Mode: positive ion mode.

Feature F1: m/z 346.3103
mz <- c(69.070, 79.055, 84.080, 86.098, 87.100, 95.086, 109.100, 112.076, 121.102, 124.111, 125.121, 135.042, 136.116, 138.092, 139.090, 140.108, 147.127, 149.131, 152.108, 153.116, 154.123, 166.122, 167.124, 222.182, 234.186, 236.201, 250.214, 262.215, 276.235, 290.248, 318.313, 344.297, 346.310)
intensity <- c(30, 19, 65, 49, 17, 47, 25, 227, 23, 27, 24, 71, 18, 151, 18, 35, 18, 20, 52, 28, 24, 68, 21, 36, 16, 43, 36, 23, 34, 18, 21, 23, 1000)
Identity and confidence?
Low-mass fragments fit 112.076 C6H10NO+, 109.100 C8H13+, 95.086 C7H11+, 69.070 C5H9+. No confident formula. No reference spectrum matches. Retention time: 9.2 min.

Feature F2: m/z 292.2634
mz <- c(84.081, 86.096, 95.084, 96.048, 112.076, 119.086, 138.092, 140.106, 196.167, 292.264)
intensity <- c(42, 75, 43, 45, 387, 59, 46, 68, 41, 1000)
annotation <- c("C5H10N+", "C5H12N+", NA, NA, "C6H10NO+", "C9H11+", "C8H12NO+", "C8H14NO+", NA, "C19H34NO+ precursor")
What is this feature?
Tentatively the lipid FA 14:2 amide of piperidine (C19H33NO, [M+H]+). Confidence 0.62. Retention time: 8.6 min.

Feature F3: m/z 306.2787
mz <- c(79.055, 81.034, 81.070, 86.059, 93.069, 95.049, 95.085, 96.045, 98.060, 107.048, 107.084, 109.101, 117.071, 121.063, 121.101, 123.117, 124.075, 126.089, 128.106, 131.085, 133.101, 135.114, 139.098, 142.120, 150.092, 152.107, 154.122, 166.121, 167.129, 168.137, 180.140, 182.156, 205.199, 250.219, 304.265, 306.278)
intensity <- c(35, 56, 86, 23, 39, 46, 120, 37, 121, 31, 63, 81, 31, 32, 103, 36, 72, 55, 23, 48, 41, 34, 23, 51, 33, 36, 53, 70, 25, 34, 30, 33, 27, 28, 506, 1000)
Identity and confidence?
The ion is C20H36NO+. Retention time: 8.5 min.

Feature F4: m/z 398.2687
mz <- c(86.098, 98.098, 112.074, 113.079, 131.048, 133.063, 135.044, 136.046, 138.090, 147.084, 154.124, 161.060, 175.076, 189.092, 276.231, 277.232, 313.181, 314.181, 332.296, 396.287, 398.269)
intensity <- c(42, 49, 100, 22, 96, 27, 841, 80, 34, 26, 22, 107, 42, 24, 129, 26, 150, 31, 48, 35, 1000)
annotation <- c(NA, NA, NA, NA, NA, NA, NA, NA, NA, NA, NA, NA, NA, NA, "C18H30NO+", NA, NA, NA, NA, NA, "C25H36NO3+ precursor")
Best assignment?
Ion C25H36NO3+, likely [M+H]+ of C25H35NO3; structure open. A better scan would help confirm this. Confidence 0.85. Retention time: 8.5 min.
Chance of each structure for C25H35NO3 [M+H]+: CC(C)CCNC(=O)C=CC=CCCCCCCC=Cc1ccc2c(c1)OCO2 (0.18); O=C(C=CCCCCCCCCC=Cc1ccc2c(c1)OCO2)N1CCCCC1 (0.10); CCC(C)CNC(=O)C=CC=CCCCCCCC=Cc1ccc2c(c1)OCO2 (in silico) (0.06); CC(C)C(C)NC(=O)C=CC=CCCCCCCC=Cc1ccc2c(c1)OCO2 (0.04); none of these (0.62)

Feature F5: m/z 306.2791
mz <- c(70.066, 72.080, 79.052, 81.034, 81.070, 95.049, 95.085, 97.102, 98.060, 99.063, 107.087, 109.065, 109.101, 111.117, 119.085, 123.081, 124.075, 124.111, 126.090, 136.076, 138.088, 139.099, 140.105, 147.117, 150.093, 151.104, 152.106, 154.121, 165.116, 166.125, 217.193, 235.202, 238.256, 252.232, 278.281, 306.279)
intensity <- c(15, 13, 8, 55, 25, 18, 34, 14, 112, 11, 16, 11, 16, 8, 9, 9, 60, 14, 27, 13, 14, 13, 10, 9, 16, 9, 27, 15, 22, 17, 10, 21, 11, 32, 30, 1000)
annotation <- c("C4H8N+", "C4H10N+", NA, "C5H5O+", "C6H9+", "C6H7O+", "C7H11+", NA, "C5H8NO+", NA, NA, "C7H9O+", "C8H13+", "C8H15+", "C9H11+", NA, "C7H10NO+", "C8H14N+", NA, "C8H10NO+", NA, NA, NA, "C11H15+", NA, NA, "C9H14NO+", NA, NA, NA, NA, NA, NA, "C16H30NO+", NA, "C20H36NO+ precursor")
Annotation?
Tentatively the lipid FA 16:2 amide of pyrrolidine (C20H35NO, [M+H]+). Confidence 0.76. Retention time: 9.0 min.

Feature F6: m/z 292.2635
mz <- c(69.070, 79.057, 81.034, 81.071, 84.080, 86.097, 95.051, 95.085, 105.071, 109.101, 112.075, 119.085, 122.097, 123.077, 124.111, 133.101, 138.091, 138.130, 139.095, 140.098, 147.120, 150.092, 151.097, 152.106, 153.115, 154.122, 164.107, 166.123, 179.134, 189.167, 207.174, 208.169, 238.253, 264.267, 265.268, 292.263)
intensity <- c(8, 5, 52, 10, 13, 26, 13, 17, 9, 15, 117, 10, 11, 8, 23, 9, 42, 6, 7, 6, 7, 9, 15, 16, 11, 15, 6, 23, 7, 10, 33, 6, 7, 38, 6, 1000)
annotation <- c("C5H9+", NA, "C5H5O+", NA, "C5H10N+", "C5H12N+", NA, "C7H11+", NA, "C8H13+", "C6H10NO+", "C9H11+", "C8H12N+", NA, "C8H14N+", "C10H13+", "C8H12NO+", NA, NA, NA, NA, NA, NA, "C9H14NO+", NA, "C9H16NO+", "C10H14NO+", "C10H16NO+", NA, NA, "C14H23O+", "C13H22NO+", "C16H32N+", "C18H34N+", NA, "C19H34NO+ precursor")
What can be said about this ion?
Probably FA 14:2 amide of piperidine, C19H33NO, as [M+H]+. Confidence 0.71. Retention time: 8.6 min.

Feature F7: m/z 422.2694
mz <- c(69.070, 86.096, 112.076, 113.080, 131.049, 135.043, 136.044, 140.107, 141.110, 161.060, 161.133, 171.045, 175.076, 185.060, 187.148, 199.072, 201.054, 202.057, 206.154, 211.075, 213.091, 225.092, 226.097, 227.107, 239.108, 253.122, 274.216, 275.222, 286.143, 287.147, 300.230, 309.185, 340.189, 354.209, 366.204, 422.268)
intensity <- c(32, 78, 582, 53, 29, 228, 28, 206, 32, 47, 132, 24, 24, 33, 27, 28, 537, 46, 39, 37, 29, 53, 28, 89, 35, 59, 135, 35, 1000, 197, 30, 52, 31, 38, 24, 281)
annotation <- c(NA, "C5H12N+", "C6H10NO+", NA, NA, NA, NA, "C8H14NO+", NA, "C10H9O2+", "C12H17+", NA, NA, NA, NA, NA, "C12H9O3+", NA, NA, NA, NA, NA, NA, "C15H15O2+", NA, "C17H17O2+", "C18H28NO+", NA, "C17H20NO3+", NA, NA, "C21H25O2+", NA, NA, NA, "C27H36NO3+ precursor")
What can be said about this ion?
Best ion formula, uncertain: C27H36NO3+. Confidence 0.59. Retention time: 8.3 min.

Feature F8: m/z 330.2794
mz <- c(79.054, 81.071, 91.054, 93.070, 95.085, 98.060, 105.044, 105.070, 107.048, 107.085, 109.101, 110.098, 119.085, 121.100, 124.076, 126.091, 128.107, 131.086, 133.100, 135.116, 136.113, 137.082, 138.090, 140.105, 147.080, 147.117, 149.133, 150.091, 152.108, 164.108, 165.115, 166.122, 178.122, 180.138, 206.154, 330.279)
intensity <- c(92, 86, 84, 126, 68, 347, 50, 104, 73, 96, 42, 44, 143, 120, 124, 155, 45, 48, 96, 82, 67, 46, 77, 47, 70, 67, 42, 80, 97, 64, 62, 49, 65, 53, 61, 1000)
annotation <- c("C6H7+", "C6H9+", "C7H7+", "C7H9+", "C7H11+", "C5H8NO+", NA, "C8H9+", "C7H7O+", "C8H11+", "C8H13+", NA, "C9H11+", "C9H13+", "C7H10NO+", "C7H12NO+", "C7H14NO+", "C10H11+", "C10H13+", "C10H15+", NA, NA, "C8H12NO+", NA, "C10H11O+", "C11H15+", "C11H17+", "C9H12NO+", NA, NA, "C10H15NO+•", "C10H16NO+", "C11H16NO+", "C11H18NO+", "C13H20NO+", "C22H36NO+ precursor")
What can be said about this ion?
Tentatively the lipid FA 18:4 amide of pyrrolidine (C22H35NO, [M+H]+). Confidence 0.80. Retention time: 8.7 min.

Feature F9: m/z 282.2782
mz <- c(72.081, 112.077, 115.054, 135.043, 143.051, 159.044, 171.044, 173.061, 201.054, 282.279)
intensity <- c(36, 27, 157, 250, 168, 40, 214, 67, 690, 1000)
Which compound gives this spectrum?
Low-mass fragments fit 72.081 C4H10N+. No confident formula. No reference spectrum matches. Retention time: 8.7 min.

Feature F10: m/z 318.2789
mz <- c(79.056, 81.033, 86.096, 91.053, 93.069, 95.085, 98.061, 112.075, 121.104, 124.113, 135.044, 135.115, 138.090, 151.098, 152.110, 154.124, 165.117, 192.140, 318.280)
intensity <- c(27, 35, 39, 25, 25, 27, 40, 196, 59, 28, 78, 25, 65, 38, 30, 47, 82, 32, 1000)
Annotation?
Best ion formula, uncertain: C21H36NO+. Retention time: 8.8 min.

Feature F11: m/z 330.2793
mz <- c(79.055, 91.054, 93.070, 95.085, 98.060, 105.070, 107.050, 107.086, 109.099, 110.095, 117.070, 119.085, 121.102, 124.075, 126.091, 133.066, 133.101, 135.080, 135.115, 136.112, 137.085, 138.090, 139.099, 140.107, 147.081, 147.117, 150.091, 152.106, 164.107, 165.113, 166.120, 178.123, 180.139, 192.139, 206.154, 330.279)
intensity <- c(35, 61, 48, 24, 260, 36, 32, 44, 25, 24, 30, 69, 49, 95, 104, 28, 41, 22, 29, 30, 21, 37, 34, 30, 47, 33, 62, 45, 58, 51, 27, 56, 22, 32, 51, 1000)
annotation <- c(NA, "C7H7+", "C7H9+", "C7H11+", "C5H8NO+", "C8H9+", NA, "C8H11+", NA, "C7H12N+", "C9H9+", "C9H11+", NA, "C7H10NO+", "C7H12NO+", NA, "C10H13+", "C9H11O+", NA, "C9H14N+", NA, "C8H12NO+", NA, "C8H14NO+", "C10H11O+", "C11H15+", "C9H12NO+", "C9H14NO+", "C10H14NO+", NA, NA, "C11H16NO+", NA, "C12H18NO+", NA, "C22H36NO+ precursor")
Best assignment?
Tentatively the lipid FA 18:4 amide of pyrrolidine (C22H35NO, [M+H]+). Confidence 0.80. Retention time: 8.7 min.

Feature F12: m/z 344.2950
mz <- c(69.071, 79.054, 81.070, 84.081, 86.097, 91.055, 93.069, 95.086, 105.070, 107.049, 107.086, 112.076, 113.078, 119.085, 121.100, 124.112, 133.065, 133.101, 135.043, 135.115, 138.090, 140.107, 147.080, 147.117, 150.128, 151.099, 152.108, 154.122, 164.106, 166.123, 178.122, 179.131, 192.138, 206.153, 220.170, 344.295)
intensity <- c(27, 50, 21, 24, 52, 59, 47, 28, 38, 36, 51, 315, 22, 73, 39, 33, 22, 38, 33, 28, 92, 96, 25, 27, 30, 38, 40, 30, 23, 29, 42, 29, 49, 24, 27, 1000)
annotation <- c(NA, "C6H7+", "C6H9+", "C5H10N+", "C5H12N+", "C7H7+", "C7H9+", "C7H11+", "C8H9+", "C7H7O+", NA, "C6H10NO+", NA, "C9H11+", "C9H13+", "C8H14N+", "C9H9O+", "C10H13+", NA, NA, "C8H12NO+", "C8H14NO+", "C10H11O+", "C11H15+", "C10H16N+", "C9H13NO+•", NA, "C9H16NO+", "C10H14NO+", "C10H16NO+", "C11H16NO+", NA, "C12H18NO+", "C13H20NO+", NA, "C23H38NO+ precursor")
Annotation?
Tentatively the lipid FA 18:4 amide of piperidine (C23H37NO, [M+H]+). Confidence 0.66. Retention time: 9.0 min.

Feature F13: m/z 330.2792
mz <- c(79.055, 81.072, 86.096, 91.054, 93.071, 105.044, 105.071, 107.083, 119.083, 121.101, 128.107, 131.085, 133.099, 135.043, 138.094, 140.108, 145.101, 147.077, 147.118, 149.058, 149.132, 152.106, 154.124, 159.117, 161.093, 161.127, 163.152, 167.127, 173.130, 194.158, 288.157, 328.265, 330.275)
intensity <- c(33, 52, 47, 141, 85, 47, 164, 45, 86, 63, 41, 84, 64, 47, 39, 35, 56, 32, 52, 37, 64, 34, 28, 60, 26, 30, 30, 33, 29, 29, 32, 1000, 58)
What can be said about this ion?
Low-mass fragments fit 159.117 C12H15+, 149.132 C11H17+, 145.101 C11H13+, 131.085 C10H11+, 121.101 C9H13+, 91.054 C7H7+. No confident formula. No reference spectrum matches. Retention time: 8.3 min.

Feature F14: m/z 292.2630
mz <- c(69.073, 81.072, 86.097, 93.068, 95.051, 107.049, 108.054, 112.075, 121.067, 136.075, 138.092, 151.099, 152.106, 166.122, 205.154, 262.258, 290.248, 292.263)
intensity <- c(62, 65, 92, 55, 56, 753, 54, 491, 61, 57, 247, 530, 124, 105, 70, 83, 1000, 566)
annotation <- c(NA, NA, "C5H12N+", NA, NA, "C7H7O+", NA, "C6H10NO+", NA, "C8H10NO+", NA, "C9H13NO+•", "C9H14NO+", "C10H16NO+", NA, NA, NA, "C19H34NO+ precursor")
What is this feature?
Ion C19H34NO+, likely [M+H]+ of C19H33NO; structure open. Confidence 0.87. Retention time: 8.4 min.

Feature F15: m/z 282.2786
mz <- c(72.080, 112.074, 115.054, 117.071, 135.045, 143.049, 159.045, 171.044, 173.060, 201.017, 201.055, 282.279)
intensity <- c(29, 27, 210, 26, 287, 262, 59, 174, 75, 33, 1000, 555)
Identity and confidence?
The ion is C18H36NO+. Possibly formed in the source. Some main peaks are unassigned, so the spectrum may be mixed. Retention time: 8.7 min.

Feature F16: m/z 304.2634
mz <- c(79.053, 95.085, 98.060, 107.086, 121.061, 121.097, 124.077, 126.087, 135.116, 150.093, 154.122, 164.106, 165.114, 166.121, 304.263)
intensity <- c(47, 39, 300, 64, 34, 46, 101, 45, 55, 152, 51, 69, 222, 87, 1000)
annotation <- c(NA, "C7H11+", "C5H8NO+", "C8H11+", NA, NA, NA, NA, "C10H15+", NA, "C9H16NO+", "C10H14NO+", "C10H15NO+•", NA, "C20H34NO+ precursor")
Identity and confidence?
Best ion formula, uncertain: C20H34NO+. Confidence 0.89. Retention time: 8.5 min.

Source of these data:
Source given for the study: food metagenome
MS platform: maXis
This injection: material: Black_pepper_dried; method: C18 reverse phase UHPLC, ESI positive, Bruker maXis impact HD; extract: ethanol-water (19:1); setting: solid material, frozen; food category: food_source_plant
Project: GFOP - Food - Beverage - Data set 1
